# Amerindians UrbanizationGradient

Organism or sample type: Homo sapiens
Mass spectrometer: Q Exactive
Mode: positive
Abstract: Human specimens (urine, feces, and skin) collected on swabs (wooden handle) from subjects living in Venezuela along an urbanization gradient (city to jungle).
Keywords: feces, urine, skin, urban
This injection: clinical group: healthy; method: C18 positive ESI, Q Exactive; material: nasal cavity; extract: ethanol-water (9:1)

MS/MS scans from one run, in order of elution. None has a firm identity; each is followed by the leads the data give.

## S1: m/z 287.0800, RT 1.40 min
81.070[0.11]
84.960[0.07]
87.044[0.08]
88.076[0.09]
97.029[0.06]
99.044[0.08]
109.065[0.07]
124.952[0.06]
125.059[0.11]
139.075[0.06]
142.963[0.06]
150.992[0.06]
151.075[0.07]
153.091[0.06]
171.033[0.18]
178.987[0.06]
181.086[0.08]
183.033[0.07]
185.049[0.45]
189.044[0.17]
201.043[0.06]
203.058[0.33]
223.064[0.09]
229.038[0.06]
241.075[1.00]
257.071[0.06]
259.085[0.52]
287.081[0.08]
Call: Reads as metal adduct ion. (p = 0.51)

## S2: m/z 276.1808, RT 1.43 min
74.097[0.17] [C4H12N+]
81.070[0.17] [C6H9+]
95.049[0.21] [C6H7O+]
97.065[0.34] [C6H9O+]
99.044[0.43] [C5H7O2+]
99.081[0.17] [C6H11O+]
107.085[0.13] [C8H11+]
109.065[0.19] [C7H9O+]
125.060[0.15] [C7H9O2+]
131.049[0.17] [C9H7O+]
137.060[0.36] [C8H9O2+]
137.096[0.14] [C9H13O+]
139.076[0.13] [C8H11O2+]
149.096[0.19] [C10H13O+]
153.091[0.17]
159.081[0.14] [C11H11O+]
161.061[0.19]
177.091[0.15] [C11H13O2+ (C2H13NO3 lost)]
181.087[0.62] [C10H13O3+ (C3H13NO2 lost)]
183.102[0.16] [C10H15O3+ (C3H11NO2 lost)]
195.103[0.31] [C11H15O3+ (C2H11NO2 lost)]
205.086[0.18]
213.043[0.16]
223.096[0.54]
223.133[0.43] [C13H19O3+ (2 H2O + NH3 lost)]
235.095[0.50]
241.108[1.00]
253.019[0.56]
Call: Ion C13H26NO5+, likely [M+H]+ of C13H25NO5; structure open. This scan alone may not settle the call. (p = 0.74)

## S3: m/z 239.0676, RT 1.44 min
81.070[0.29] [C6H9+]
89.060[1.00] [C4H9O2+]
93.070[0.27] [C7H9+]
95.049[0.48] [C6H7O+]
95.085[0.29] [C7H11+]
97.065[0.32] [C6H9O+]
99.044[0.64] [C5H7O2+]
109.065[0.33] [C7H9O+]
111.044[0.30] [C6H7O2+]
111.080[0.63] [C7H11O+]
123.081[0.27]
133.086[0.49]
133.101[0.28]
135.080[0.27]
151.075[0.35] [C9H11O2+ (CH5KO2 lost)]
175.028[0.28]
175.112[0.39]
179.070[0.62]
179.107[0.35]
181.085[0.31] [C10H13O3+ (H3KO lost)]
193.086[0.53]
197.049[0.33]
203.071[0.27]
203.107[0.28]
215.059[0.43]
221.081[0.66]
221.117[0.65]
239.066[0.36] [C10H16KO4+ precursor]
Call: Ion C10H16KO4+, likely [M+K]+ of C10H16O4; structure open. (p = 0.77)

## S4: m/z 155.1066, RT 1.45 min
55.018[0.08] [C3H3O+]
55.055[0.08] [C4H7+]
67.055[0.29] [C5H7+ (C4H8O2 lost)]
71.049[0.32] [C4H7O+ (C5H8O lost)]
72.937[0.52]
79.055[0.13] [C6H7+ (C3H8O2 lost)]
81.070[0.73] [C6H9+ (C3H6O2 lost)]
83.049[0.17] [C5H7O+ (C4H8O lost)]
85.029[0.10] [C4H5O2+ (C5H10 lost)]
85.065[0.16] [C5H9O+ (C4H6O lost)]
90.948[0.21]
91.054[0.10] [C7H7+ (C2H8O2 lost)]
93.070[0.26] [C7H9+ (C2H6O2 lost)]
95.049[0.34] [C6H7O+ (C3H8O lost)]
95.086[0.48] [C7H11+ (C2H4O2 lost)]
97.065[0.79] [C6H9O+ (C3H6O lost)]
99.044[0.82] [C5H7O2+ (C4H8 lost)]
109.065[0.60] [C7H9O+ (C2H6O lost)]
109.101[0.25] [C8H13+ (CH2O2 lost)]
111.044[0.65] [C6H7O2+ (C3H8 lost)]
111.081[0.10] [C7H11O+ (C2H4O lost)]
113.964[1.00]
127.075[0.15] [C7H11O2+ (C2H4 lost)]
129.055[0.10]
131.974[0.57]
137.060[0.29]
137.096[0.21] [C9H13O+ (H2O lost)]
155.107[0.79] [C9H15O2+ precursor]
Call: Ion C9H15O2+, likely [M+H]+ of C9H14O2; structure open. (p = 0.90)

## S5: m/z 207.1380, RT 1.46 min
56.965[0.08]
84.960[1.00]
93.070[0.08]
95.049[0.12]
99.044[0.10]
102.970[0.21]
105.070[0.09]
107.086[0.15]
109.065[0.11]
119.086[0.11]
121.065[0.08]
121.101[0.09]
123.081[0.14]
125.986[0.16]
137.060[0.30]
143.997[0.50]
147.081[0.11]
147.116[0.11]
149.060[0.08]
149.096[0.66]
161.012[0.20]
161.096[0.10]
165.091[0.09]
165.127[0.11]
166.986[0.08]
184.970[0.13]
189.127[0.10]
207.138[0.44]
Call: Composition C13H19O2+; not identified further.

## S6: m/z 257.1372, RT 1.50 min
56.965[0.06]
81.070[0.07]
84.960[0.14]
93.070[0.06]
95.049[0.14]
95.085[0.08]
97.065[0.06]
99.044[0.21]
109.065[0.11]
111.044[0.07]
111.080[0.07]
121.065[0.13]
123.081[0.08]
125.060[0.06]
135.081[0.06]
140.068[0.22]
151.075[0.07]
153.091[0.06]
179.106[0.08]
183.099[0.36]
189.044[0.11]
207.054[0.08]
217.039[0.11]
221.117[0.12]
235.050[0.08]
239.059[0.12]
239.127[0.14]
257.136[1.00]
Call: Losses from the precursor: H2O to 239.127, 2 H2O to 221.117, C6H10O4 to 111.080, C6H10O5 to 95.085. By mass alone: 95.085 C7H11+, 93.070 C7H9+, 81.070 C6H9+. No formula scored well. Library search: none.

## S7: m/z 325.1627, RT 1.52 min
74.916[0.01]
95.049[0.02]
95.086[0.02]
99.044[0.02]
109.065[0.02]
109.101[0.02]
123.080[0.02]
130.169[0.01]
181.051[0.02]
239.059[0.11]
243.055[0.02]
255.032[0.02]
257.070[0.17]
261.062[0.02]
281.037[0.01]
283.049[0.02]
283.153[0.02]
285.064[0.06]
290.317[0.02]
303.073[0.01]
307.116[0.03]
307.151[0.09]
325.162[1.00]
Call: Ion C15H26NaO6+, likely [M+Na]+ of C15H26O6; structure open.

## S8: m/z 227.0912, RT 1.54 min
69.034[0.20] [C4H5O+]
71.049[0.20] [C4H7O+]
81.070[0.15] [C6H9+]
93.070[0.18] [C7H9+]
95.049[0.17] [C6H7O+]
97.065[0.15] [C6H9O+]
99.044[0.34] [C5H7O2+]
99.080[0.15] [C6H11O+]
107.086[0.20] [C8H11+]
109.065[0.24] [C7H9O+]
109.101[0.54] [C8H13+]
111.081[0.14] [C7H11O+]
121.101[0.19]
123.080[0.42]
125.060[0.22] [C7H9O2+]
125.096[1.00]
127.075[0.17] [C7H11O2+]
127.112[0.19] [C8H15O+ (C3O4 lost)]
133.101[0.18]
149.096[0.21] [C10H13O+ (CH2O4 lost)]
151.112[0.47]
167.070[0.19] [C9H11O3+ (C2H4O2 lost)]
167.107[0.16]
185.049[0.14]
191.143[0.17]
203.059[0.14]
209.154[0.36]
227.090[0.57] [C11H15O5+ precursor]
Call: Ion C11H15O5+, likely [M+H]+ of C11H14O5; structure open. This scan alone may not settle the call. (p = 0.91).
Structure candidates for C11H14O5 [M+H]+, most likely first: COc1cc(C(=O)CCO)cc(OC)c1O 0.22 | 3-hydroxy-1-(2-hydroxy-4,5-dimethoxyphenyl)propan-1-one, COc1cc(O)c(C(=O)CCO)cc1OC 0.20 | 3-hydroxy-1-(2-hydroxy-4,6-dimethoxyphenyl)propan-1-one, COc1cc(O)c(C(=O)CCO)c(OC)c1 0.05 | 3-hydroxy-1-(3-hydroxy-4,5-dimethoxyphenyl)propan-1-one, COc1cc(C(=O)CCO)cc(O)c1OC 0.03 | not listed 0.50

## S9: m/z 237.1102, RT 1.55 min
81.070[0.02] [C6H9+]
83.049[0.02] [C5H7O+]
93.070[0.02] [C7H9+]
95.049[0.04] [C6H7O+]
95.086[0.03] [C7H11+]
97.065[0.04] [C6H9O+]
99.044[0.04] [C5H7O2+]
105.070[0.03] [C8H9+]
107.086[0.04] [C8H11+]
109.065[0.05] [C7H9O+]
121.065[0.03] [C8H9O+]
123.081[0.02]
131.086[0.02] [C10H11+]
135.081[0.03]
145.101[0.03] [C11H13+ (H5NaO4 lost)]
147.081[0.02] [C10H11O+ (CH7NaO3 lost)]
149.096[0.04] [C10H13O+ (CH5NaO3 lost)]
151.039[0.03]
159.081[0.03] [C11H11O+ (H7NaO3 lost)]
167.071[0.06] [C9H11O3+ (C2H7NaO lost)]
172.953[0.02]
173.097[0.02]
177.091[0.03] [C11H13O2+ (H5NaO2 lost)]
191.107[0.04]
197.049[0.06]
219.101[0.05]
219.139[0.02]
237.110[1.00] [C11H18NaO4+ precursor]
Call: Tentative composition C11H18NaO4+. This ion alone may not settle the call. (p = 0.71)

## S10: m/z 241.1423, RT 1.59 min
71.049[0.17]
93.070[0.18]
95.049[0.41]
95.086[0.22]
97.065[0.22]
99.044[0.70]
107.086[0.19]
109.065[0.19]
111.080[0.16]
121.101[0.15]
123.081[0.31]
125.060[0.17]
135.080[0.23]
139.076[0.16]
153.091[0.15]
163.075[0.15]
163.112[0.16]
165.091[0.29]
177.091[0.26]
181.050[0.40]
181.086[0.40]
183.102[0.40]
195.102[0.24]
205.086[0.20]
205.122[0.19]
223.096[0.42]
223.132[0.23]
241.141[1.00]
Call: Losses from the precursor: H2O to 223.132, 2 H2O to 205.122, C2H6O to 195.102, C6H10O4 to 95.086. By mass alone: 125.060 C7H9O2+, 107.086 C8H11+, 95.086 C7H11+, 93.070 C7H9+. No formula scored well. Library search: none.

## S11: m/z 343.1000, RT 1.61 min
69.034[0.04]
81.034[0.08] [C5H5O+]
85.028[0.04]
89.060[0.02]
97.029[0.02]
99.044[0.03]
109.029[0.05] [C6H5O2+]
123.044[0.03]
127.039[0.03]
140.047[0.06]
155.071[0.05] [C8H11O3+]
171.065[0.02]
181.050[1.00] [C9H9O4+]
182.053[0.05]
199.060[0.03]
325.092[0.05] [C15H17O8+ (H2O lost)]
Call: Tentatively COc1cc(C(=O)OCC2OC(O)C(O)C(O)C2O)cc(OC)c1O or a related isomer (C15H20O10, [M+H-H2O]+). (p = 0.59).
Structure candidates for C15H20O10 [M+H-H2O]+, most likely first: COc1cc(C(=O)OCC2OC(O)C(O)C(O)C2O)cc(OC)c1O 0.59 | Benzoic acid + 1O, 2MeO, O-Hex, COc1cc(C(=O)OC2OC(CO)C(O)C(O)C2O)cc(OC)c1O 0.05 | not listed 0.36

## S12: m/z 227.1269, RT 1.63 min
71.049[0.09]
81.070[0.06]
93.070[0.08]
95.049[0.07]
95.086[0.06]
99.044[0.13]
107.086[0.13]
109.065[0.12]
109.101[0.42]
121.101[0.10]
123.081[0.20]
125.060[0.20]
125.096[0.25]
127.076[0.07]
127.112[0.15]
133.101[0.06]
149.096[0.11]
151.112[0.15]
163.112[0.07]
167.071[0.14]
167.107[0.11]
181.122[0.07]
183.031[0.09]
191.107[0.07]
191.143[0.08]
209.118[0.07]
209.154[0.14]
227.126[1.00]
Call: Losses from the precursor: 2 H2O to 191.107, CH2O2 to 181.122, C2H4O2 to 167.107, CH2O2 + H2O to 163.112. Formula candidates: C12H19O4+ (87% of fragment height). Top candidate: [M+H]+ of C12H18O4. If C12H19O4+: main product ions: 209.118 C12H17O3+, 191.107 C12H15O2+, 181.122 C11H17O2+, 167.107 C10H15O2+, 167.071 C9H11O3+, 163.112 C11H15O+, 151.112 C10H15O+, 149.096 C10H13O+, 127.112 C8H15O+, 127.076 C7H11O2+, 125.060 C7H9O2+, 109.101 C8H13+, 109.065 C7H9O+, 107.086 C8H11+, 99.044 C5H7O2+, 95.086 C7H11+, 95.049 C6H7O+, 93.070 C7H9+, 81.070 C6H9+, 71.049 C4H7O+. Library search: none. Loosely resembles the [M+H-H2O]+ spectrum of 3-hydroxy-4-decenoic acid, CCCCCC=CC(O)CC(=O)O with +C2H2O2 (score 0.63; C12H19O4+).

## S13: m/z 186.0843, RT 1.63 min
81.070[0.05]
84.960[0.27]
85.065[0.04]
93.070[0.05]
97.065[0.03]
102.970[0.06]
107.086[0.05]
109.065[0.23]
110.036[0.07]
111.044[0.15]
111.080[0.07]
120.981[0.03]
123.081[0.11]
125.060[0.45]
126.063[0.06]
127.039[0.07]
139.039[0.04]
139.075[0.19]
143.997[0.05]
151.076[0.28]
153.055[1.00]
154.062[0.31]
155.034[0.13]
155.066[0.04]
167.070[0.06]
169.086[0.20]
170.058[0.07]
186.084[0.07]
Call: Ion C9H13O4+, likely [M+H]+ of C9H12O4; structure open. What was isolated is the M+1 isotope of that ion. (p = 0.93)

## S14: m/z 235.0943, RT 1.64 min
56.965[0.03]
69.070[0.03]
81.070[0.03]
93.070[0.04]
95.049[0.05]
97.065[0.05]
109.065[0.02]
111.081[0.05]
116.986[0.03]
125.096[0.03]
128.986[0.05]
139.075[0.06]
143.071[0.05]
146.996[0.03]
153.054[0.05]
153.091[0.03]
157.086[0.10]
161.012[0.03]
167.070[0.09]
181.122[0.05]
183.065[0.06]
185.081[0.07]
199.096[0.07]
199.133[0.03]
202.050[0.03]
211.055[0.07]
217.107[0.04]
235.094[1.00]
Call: By mass alone: 157.086 C8H13O3+, 143.071 C7H11O3+, 93.070 C7H9+, 81.070 C6H9+, 69.070 C5H9+. No formula scored well. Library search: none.

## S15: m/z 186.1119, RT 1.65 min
81.070[0.08] [C6H9+]
84.960[0.14]
85.065[0.05] [C5H9O+]
93.070[0.06] [C7H9+ (C2H7NO3 lost)]
95.086[0.04] [C7H11+ (C2H5NO3 lost)]
97.065[0.04]
99.080[0.04]
102.970[0.03]
107.086[0.07] [C8H11+ (CH5NO3 lost)]
109.065[0.23] [C7H9O+ (C2H7NO2 lost)]
110.036[0.06]
111.044[0.15] [C6H7O2+ (C3H9NO lost)]
111.080[0.08] [C7H11O+ (C2H5NO2 lost)]
123.080[0.14]
125.060[0.45] [C7H9O2+ (C2H7NO lost)]
126.063[0.06]
127.039[0.10] [C6H7O3+ (C3H9N lost)]
127.075[0.05] [C7H11O2+ (C2H5NO lost)]
139.039[0.04]
139.075[0.16] [C8H11O2+ (CH5NO lost)]
151.075[0.29] [C9H11O2+ (H2O + NH3 lost)]
153.055[1.00]
154.062[0.32] [C8H10O3+•]
155.034[0.19]
155.067[0.04]
167.070[0.04]
169.086[0.17] [C9H13O3+ (NH3 lost)]
170.057[0.08]
Call: Ion C9H16NO3+, likely [M+NH4]+ of C9H12O3; structure open. (p = 0.75).
Structure candidates for C9H12O3 [M+NH4]+, most likely first: 1,2,3-trimethoxybenzene, COc1cccc(OC)c1OC 0.06 | 1,2,4-Trimethoxybenzene, COc1ccc(OC)c(OC)c1 0.04 | not listed 0.90

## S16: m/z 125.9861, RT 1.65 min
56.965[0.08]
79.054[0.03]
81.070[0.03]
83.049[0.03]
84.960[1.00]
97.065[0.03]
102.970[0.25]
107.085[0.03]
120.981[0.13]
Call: Reads as calcium adduct ion (CaC3H4NO2+). (p = 0.65)

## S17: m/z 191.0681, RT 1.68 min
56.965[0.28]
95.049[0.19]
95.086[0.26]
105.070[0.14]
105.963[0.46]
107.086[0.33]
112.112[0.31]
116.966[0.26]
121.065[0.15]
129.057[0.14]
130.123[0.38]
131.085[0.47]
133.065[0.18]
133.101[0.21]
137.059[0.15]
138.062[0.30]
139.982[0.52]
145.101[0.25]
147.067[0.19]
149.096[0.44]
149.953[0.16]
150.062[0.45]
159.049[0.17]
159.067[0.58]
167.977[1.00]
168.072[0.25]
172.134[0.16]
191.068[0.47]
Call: Tentative composition C9H12NaO3+. This scan alone may not settle the call. Some main peaks are unassigned, so the spectrum may be mixed.

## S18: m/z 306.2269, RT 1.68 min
85.028[0.17] [C4H5O2+]
85.065[0.23] [C5H9O+]
95.049[0.19] [C6H7O+]
99.044[0.36] [C5H7O2+]
101.060[0.18] [C5H9O2+]
103.039[0.16] [C4H7O3+]
109.065[0.36] [C7H9O+]
111.080[0.16] [C7H11O+]
116.071[0.31]
123.044[0.76] [C7H7O2+]
125.096[0.22]
127.039[0.27] [C6H7O3+]
137.060[0.46] [C8H9O2+]
138.063[0.15]
139.039[0.39] [C7H7O3+]
143.107[0.39] [C8H15O2+]
149.096[0.20] [C10H13O+]
153.091[0.16] [C9H13O2+]
161.059[0.18]
167.070[0.16] [C9H11O3+]
167.107[0.28] [C10H15O2+]
191.070[1.00]
207.138[0.41] [C13H19O2+ (C2H13NO3 lost)]
225.149[0.79] [C13H21O3+ (C2H11NO2 lost)]
235.132[0.19]
243.158[0.41] [C13H23O4+ (C2H9NO lost)]
253.144[0.26]
289.069[0.15]
Call: Tentative composition C15H32NO5+. This scan alone may not settle the call. (p = 0.75)

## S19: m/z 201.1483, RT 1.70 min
67.055[0.14] [C5H7+]
71.050[0.56] [C4H7O+]
73.065[0.37] [C4H9O+]
81.070[0.39] [C6H9+]
85.065[0.17] [C5H9O+]
93.070[0.37] [C7H9+]
95.049[0.13] [C6H7O+]
95.086[0.75] [C7H11+]
97.065[1.00] [C6H9O+]
99.044[0.90] [C5H7O2+]
99.081[0.65] [C6H11O+]
105.070[0.12] [C8H9+ (C3H12O3 lost)]
109.101[0.15] [C8H13+ (C3H8O3 lost)]
111.081[0.13] [C7H11O+ (C4H10O2 lost)]
119.086[0.20] [C9H11+ (C2H10O3 lost)]
123.081[0.31]
125.060[0.15]
127.075[0.24] [C7H11O2+ (C4H10O lost)]
137.096[0.36] [C9H13O+ (C2H8O2 lost)]
137.132[0.16] [C10H17+ (CH2O2 + H2O lost)]
140.107[0.16]
141.091[0.19] [C8H13O2+ (C3H8O lost)]
155.107[0.34] [C9H15O2+ (C2H6O lost)]
165.091[0.48]
165.128[0.15] [C11H17O+ (2 H2O lost)]
169.013[0.29]
183.102[0.60]
183.138[0.43] [C11H19O2+ (H2O lost)]
Call: Ion C11H21O3+, likely [M+H]+ of C11H20O3; structure open. (p = 0.86)
